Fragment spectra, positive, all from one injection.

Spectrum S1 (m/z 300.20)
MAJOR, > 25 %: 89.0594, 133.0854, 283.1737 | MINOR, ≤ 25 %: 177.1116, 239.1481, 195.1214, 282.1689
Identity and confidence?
Low-mass fragments fit 89.0594 C4H9O2+. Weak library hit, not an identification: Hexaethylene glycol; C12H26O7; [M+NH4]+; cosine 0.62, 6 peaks. Observed at 2.5 min.

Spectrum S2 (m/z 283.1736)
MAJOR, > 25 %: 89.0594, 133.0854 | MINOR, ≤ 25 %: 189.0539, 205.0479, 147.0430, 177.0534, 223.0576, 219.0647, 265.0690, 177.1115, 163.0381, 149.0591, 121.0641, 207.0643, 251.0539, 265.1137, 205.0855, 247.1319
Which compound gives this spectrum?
Low-mass fragments fit 133.0854 C6H13O3+, 121.0641 C8H9O+, 89.0594 C4H9O2+. Observed at 2.5 min.

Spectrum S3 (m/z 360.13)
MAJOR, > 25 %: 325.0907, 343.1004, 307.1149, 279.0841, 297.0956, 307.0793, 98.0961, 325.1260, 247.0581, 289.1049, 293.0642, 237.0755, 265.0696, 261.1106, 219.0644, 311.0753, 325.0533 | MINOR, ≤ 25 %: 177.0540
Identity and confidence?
Low-mass fragments fit 98.0961 C6H12N+. Observed at 2.5 min.

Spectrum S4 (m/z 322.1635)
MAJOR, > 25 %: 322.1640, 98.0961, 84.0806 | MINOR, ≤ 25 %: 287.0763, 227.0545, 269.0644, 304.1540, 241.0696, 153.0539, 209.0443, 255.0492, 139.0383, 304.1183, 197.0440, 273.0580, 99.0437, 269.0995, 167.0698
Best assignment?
Low-mass fragments fit 153.0539 C8H9O3+, 98.0961 C6H12N+, 84.0806 C5H10N+. Observed at 2.5 min.

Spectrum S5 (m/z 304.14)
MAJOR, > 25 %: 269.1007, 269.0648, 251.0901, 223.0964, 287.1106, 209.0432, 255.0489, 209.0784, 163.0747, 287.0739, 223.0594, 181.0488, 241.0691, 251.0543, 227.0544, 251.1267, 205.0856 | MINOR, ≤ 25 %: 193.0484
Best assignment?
No annotation. Observed at 2.6 min.

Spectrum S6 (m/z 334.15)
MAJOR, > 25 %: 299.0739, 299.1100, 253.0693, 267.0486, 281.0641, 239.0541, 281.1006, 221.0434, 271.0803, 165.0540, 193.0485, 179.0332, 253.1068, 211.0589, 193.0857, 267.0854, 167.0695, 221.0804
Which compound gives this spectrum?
Reads as metal adduct ion. Confidence 0.65. Observed at 2.6 min.

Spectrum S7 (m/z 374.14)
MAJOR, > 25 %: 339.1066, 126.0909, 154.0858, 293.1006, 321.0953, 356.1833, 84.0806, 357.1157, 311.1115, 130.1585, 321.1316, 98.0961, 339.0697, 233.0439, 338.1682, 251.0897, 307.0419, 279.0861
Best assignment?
Reads as calcium adduct ion (CaC16H29NO4Cl+). This scan alone may not settle the call. Confidence 0.65. Observed at 2.6 min.

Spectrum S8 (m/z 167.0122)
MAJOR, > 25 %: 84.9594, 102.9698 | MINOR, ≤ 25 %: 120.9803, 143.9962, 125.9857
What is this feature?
Reads as inorganic or metal-containing ion. Confidence 0.80. Observed at 2.6 min.

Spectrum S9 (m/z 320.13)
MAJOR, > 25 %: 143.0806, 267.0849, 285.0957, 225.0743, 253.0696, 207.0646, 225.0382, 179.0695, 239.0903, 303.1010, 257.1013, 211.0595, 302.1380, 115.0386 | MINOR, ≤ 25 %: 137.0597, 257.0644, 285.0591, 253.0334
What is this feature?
Low-mass fragments fit 137.0597 C8H9O2+, 115.0386 C5H7O3+. Observed at 2.6 min.

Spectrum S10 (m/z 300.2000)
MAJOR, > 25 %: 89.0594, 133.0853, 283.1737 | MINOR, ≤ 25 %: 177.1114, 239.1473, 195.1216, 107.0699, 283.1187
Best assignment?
Low-mass fragments fit 89.0594 C4H9O2+. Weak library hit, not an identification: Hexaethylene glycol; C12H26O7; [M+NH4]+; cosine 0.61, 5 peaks. Observed at 2.6 min.

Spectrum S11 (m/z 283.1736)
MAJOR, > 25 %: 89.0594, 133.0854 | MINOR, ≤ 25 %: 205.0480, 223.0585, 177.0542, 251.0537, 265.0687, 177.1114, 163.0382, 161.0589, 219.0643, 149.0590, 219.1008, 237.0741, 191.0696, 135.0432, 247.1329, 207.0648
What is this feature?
Low-mass fragments fit 133.0854 C6H13O3+, 89.0594 C4H9O2+. Observed at 2.6 min.

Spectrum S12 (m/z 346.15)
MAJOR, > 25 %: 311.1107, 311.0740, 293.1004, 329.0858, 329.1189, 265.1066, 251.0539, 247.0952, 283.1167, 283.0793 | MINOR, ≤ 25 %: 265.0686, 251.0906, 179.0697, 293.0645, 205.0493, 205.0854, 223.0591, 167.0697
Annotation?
Reads as metal adduct ion. Confidence 0.69. Observed at 2.6 min.

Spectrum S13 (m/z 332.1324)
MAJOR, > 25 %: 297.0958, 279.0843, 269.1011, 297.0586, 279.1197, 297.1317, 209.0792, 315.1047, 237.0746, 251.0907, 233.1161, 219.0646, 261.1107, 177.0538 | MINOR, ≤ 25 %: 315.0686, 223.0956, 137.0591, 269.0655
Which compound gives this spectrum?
Unknown. Observed at 2.7 min.

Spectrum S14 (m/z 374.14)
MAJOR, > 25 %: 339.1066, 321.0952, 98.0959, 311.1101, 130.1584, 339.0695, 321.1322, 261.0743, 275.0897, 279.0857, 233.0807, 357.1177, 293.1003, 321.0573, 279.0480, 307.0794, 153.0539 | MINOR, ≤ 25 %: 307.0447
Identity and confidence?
Low-mass fragments fit 153.0539 C8H9O3+, 130.1584 C8H20N+, 98.0959 C6H12N+. Observed at 2.7 min.

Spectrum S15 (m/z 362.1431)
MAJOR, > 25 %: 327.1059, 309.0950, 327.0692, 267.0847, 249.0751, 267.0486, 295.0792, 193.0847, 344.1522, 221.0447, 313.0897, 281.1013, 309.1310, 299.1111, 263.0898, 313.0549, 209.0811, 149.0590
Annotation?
No annotation. Observed at 2.8 min.

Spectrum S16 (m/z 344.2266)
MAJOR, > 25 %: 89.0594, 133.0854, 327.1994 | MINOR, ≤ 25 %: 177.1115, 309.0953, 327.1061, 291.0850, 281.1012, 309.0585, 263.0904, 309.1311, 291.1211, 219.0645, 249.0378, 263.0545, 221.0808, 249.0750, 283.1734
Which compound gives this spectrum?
Low-mass fragments fit 133.0854 C6H13O3+, 89.0594 C4H9O2+. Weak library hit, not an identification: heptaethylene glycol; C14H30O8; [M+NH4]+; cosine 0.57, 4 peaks. Observed at 2.8 min.

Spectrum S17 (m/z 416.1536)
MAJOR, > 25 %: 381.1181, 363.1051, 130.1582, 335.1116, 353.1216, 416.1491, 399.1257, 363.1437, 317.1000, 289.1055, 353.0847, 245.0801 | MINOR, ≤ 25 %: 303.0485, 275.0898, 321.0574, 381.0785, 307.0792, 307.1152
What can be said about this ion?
Low-mass fragments fit 130.1582 C8H20N+. Observed at 2.8 min.

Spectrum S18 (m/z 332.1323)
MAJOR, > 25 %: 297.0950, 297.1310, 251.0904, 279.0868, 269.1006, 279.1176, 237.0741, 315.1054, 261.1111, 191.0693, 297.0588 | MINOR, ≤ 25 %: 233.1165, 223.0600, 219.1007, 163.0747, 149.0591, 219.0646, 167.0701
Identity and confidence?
Low-mass fragments fit 167.0701 C9H11O3+. Observed at 2.8 min.

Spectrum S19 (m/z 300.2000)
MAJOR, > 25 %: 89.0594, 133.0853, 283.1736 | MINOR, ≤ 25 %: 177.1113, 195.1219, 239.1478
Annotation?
Low-mass fragments fit 89.0594 C4H9O2+. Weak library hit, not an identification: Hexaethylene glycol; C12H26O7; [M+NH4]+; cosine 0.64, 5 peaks. Observed at 2.8 min.

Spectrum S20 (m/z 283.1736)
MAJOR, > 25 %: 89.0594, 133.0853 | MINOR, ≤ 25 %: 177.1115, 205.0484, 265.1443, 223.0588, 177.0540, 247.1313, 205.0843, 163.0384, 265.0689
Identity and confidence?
Low-mass fragments fit 133.0853 C6H13O3+, 89.0594 C4H9O2+. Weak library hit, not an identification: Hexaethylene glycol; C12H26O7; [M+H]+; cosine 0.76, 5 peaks. Observed at 2.8 min.

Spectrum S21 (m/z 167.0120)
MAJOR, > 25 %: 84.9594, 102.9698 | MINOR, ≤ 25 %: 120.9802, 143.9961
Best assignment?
Reads as inorganic or metal-containing ion. Confidence 0.80. Observed at 2.8 min.

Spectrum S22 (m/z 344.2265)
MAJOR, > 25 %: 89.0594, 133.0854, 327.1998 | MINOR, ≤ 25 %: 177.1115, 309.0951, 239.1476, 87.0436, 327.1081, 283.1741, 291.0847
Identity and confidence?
Low-mass fragments fit 133.0854 C6H13O3+, 89.0594 C4H9O2+. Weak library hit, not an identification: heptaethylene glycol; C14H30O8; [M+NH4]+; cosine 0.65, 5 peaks. Observed at 2.9 min.

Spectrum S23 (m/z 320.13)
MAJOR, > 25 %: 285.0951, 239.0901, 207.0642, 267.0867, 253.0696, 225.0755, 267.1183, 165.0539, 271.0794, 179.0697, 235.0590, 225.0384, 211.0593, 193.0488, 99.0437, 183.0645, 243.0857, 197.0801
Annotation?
Low-mass fragments fit 99.0437 C5H7O2+. Observed at 2.9 min.

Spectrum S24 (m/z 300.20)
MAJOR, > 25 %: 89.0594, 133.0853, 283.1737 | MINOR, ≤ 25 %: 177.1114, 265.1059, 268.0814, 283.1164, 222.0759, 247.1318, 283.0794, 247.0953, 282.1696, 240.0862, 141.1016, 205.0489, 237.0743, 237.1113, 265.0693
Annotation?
Low-mass fragments fit 89.0594 C4H9O2+. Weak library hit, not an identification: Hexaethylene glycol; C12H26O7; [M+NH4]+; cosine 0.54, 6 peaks. Observed at 2.9 min.

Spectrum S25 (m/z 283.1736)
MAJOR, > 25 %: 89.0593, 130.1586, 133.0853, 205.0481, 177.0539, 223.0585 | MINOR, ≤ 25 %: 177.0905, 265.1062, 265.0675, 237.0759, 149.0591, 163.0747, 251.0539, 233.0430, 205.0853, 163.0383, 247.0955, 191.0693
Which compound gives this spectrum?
Low-mass fragments fit 133.0853 C6H13O3+, 130.1586 C8H20N+, 89.0593 C4H9O2+. Observed at 2.9 min.

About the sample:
Source given for the study: environmental samples
Instrument: Q Exactive
Extract: solid phase extraction (PPL), methanol
Method: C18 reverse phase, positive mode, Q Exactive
Material: soil dissolved organic matter
Setting: Amazon rain-forest soil
Study: Soil DOM
Tags: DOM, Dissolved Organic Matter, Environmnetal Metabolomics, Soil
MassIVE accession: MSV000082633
